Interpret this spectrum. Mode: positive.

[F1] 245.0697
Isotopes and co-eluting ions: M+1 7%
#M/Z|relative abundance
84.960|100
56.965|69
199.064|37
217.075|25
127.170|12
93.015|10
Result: Mass differences fit CO to 217.075, CH2O2 to 199.064. No confident formula. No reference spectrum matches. tR 9.6 min. Collision energy 35.

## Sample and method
Acquired on: Thermo Orbitrap ID-X tribrid
Study design: Plasma metabolomics of adult COVID-19 patients to find metabolite changes linked to disease severity (non-severe outpatients versus severe hospitalized patients).
Sample metadata: run type: pooled QC; chromatography: Reversed phase; Thermo Accucore C18 (100 2.1mm, 2.6um); material: Blood (plasma)
Title: Metabolomics of COVID patients
